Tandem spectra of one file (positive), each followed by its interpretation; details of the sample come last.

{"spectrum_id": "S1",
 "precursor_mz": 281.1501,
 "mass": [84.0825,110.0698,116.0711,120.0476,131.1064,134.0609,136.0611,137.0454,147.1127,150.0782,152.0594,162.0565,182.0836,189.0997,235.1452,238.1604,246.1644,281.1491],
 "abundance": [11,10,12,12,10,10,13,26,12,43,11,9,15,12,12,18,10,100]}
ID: Ion formula probably C14H21N2O4+. This scan alone may not settle the call. Eluted at 67 s.

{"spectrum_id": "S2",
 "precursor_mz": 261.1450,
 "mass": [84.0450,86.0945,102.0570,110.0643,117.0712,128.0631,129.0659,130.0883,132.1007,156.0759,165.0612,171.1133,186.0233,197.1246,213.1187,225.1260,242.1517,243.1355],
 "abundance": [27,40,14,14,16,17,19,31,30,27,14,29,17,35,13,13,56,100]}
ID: Ion formula probably C11H21N2O5+. Eluted at 64 s.

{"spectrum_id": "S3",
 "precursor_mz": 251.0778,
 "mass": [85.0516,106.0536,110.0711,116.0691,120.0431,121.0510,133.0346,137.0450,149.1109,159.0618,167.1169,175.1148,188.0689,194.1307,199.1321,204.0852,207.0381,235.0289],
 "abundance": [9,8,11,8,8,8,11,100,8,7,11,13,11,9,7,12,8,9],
 "assignment": ["","","C5H8N3+ (loss of C5H3NO4)","","","C5H5N4+ (loss of C5H6O4)","","C5H5N4O+ (loss of C5H6O3)","","","","","","","","","",""]}
ID: Ion formula probably C10H11N4O4+. Eluted at 64 s.

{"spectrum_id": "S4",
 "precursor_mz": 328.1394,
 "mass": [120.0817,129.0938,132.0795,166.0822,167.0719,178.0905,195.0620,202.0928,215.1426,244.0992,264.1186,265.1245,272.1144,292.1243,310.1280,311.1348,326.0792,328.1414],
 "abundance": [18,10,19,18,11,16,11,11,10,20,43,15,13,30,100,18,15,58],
 "assignment": ["C8H10N+","","C9H10N+ (loss of C6H12O7)","","","","","","","","","","C12H18NO6+ (loss of C3H4O)","","C15H20NO6+ (loss of H2O)","","","precursor"]}
ID: C15H22NO7+; most likely C15H21NO7 as [M+H]+. No structure assigned. Eluted at 64 s.

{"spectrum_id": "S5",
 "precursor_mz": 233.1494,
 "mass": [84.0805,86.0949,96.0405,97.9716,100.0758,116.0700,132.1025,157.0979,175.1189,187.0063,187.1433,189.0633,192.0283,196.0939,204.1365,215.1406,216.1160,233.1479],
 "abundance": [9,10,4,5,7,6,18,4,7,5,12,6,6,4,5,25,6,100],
 "assignment": ["C5H10N+ (loss of C5H11NO4)","","","","C5H10NO+ (loss of C5H11NO3)","C5H10NO2+ (loss of C5H11NO2)","C6H14NO2+ (loss of C4H7NO2)","C7H13N2O2+ (loss of C3H8O2)","","","C9H19N2O2+ (loss of CH2O2)","","","","","C10H19N2O3+ (loss of H2O)","","precursor"]}
ID: C10H21N2O4+; most likely C10H20N2O4 as [M+H]+. No structure assigned. Eluted at 64 s.

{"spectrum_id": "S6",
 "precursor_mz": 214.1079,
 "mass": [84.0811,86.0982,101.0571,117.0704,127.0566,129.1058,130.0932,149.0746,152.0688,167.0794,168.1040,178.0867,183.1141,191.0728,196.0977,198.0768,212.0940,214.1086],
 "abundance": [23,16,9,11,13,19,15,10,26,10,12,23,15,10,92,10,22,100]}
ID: Ion formula probably C10H16NO4+. Eluted at 67 s.

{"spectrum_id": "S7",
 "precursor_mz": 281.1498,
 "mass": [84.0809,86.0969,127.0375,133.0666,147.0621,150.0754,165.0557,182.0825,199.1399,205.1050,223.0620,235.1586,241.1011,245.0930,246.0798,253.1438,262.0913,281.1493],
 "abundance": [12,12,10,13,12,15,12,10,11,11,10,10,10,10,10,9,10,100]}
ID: Ion formula probably C14H21N2O4+. This scan alone may not settle the call. Eluted at 64 s.

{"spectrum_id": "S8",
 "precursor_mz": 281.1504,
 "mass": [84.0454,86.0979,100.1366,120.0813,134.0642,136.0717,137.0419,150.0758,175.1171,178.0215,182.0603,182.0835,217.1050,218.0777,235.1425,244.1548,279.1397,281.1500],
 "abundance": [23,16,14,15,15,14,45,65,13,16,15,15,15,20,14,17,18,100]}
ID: Ion formula probably C14H21N2O4+. This scan alone may not settle the call. Eluted at 66 s.

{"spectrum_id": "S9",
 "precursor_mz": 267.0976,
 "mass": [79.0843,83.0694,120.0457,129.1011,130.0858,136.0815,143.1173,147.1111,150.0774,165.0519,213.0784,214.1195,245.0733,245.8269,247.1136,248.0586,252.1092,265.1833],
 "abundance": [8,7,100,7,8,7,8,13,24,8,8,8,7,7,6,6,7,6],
 "assignment": ["","","C7H6NO+ (loss of C5H9NO4)","","C6H12NO2+ (loss of C6H3NO3)","","","","","C4H9N2O5+ (loss of C8H6)","","","","","","","",""]}
ID: Tentatively Aminobenzoyl-glutamate, Nc1ccc(C(=O)NC(CCC(=O)O)C(=O)O)cc1 (C12H14N2O5, [M+H]+). Eluted at 66 s.
Chance of each structure for C12H14N2O5 [M+H]+: Aminobenzoyl-glutamate, Nc1ccc(C(=O)NC(CCC(=O)O)C(=O)O)cc1 (57%); other (43%)

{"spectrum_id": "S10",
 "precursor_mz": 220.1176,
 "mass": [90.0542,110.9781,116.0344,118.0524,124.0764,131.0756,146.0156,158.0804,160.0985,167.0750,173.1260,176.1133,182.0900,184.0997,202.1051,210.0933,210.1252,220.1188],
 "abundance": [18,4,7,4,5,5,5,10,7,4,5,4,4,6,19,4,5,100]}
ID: Ion formula C9H18NO5+; adduct and structure open. Eluted at 66 s.

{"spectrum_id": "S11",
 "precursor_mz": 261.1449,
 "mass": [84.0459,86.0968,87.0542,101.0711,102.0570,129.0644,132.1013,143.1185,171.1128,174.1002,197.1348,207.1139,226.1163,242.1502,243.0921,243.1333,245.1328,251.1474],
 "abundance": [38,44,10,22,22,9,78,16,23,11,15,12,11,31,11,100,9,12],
 "assignment": ["","C5H12N+ (loss of C6H9NO5)","C3H7N2O+ (loss of C8H14O4)","C4H9N2O+ (loss of C7H12O4)","","","C6H14NO2+ (loss of C5H7NO3)","C7H15N2O+ (loss of C4H6O4)","C8H15N2O2+ (loss of C3H6O3)","","","C11H15N2O2+ (loss of 3 H2O)","","","","C11H19N2O4+ (loss of H2O)","",""]}
ID: Tentatively gamma-Glutamylleucine, CC(C)CC(NC(=O)CCC(N)C(=O)O)C(=O)O or a related isomer (C11H20N2O5, [M+H]+). Likely class: Carboxylic acids and derivatives. Eluted at 66 s.
Chance of each structure for C11H20N2O5 [M+H]+: gamma-Glutamylleucine, CC(C)CC(NC(=O)CCC(N)C(=O)O)C(=O)O (11%); Glu-Leu, CC(C)CC(NC(=O)C(N)CCC(=O)O)C(=O)O (6%); gamma-Glu-Ile, CCC(C)C(NC(=O)CCC(N)C(=O)O)C(=O)O (3%); other (80%)

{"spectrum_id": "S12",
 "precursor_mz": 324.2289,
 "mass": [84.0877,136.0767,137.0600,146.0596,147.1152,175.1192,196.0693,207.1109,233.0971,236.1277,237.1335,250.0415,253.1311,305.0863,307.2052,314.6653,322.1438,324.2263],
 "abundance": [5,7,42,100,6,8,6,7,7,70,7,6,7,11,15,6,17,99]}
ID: Candidate ion formulas, none certain: C17H30N3O3+ (score 0.91, explains 46%). If right, neutral C17H29N3O3, [M+H]+. Assuming C17H30N3O3+: fragments: 236.1277 C13H18NO3+, 146.0596 C9H8NO+, 137.0600 C8H9O2+, 136.0767 C8H10NO+. Eluted at 63 s.

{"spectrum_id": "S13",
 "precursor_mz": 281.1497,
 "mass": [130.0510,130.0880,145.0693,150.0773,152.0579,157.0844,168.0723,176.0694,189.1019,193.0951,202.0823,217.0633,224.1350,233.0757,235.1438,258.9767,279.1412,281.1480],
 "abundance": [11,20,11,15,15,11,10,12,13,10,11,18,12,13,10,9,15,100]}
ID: Ion formula probably C14H21N2O4+. This scan alone may not settle the call. Eluted at 63 s.

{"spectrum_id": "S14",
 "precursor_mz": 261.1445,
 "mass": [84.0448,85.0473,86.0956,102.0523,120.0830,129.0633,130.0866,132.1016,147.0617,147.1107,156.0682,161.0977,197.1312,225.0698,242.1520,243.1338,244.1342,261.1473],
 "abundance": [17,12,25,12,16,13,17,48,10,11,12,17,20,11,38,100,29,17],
 "assignment": ["C4H6NO+ (loss of C7H15NO4)","","C5H12N+ (loss of C6H9NO5)","","","","C6H12NO2+ (loss of C5H9NO3)","C6H14NO2+ (loss of C5H7NO3)","","","","","","","","C11H19N2O4+ (loss of H2O)","","precursor"]}
ID: C11H21N2O5+; most likely C11H20N2O5 as [M+H]+. No structure assigned. Eluted at 65 s.
Chance of each structure for C11H20N2O5 [M+H]+: gamma-Glutamylleucine, CC(C)CC(NC(=O)CCC(N)C(=O)O)C(=O)O (18%); Glu-Leu, CC(C)CC(NC(=O)C(N)CCC(=O)O)C(=O)O (4%); other (78%)

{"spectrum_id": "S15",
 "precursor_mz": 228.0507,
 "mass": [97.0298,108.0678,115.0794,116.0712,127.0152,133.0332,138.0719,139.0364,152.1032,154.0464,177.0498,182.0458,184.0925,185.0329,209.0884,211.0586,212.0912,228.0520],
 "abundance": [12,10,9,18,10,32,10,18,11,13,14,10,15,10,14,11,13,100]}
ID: Ion formula C9H10NO6+; adduct and structure open. This scan alone may not settle the call. Eluted at 66 s.

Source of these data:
Sample origin: Mus musculus
MS platform: Bruker impact HD (Q-TOF)
Sample metadata: material: cecum; time: embryonic day 17.5
Data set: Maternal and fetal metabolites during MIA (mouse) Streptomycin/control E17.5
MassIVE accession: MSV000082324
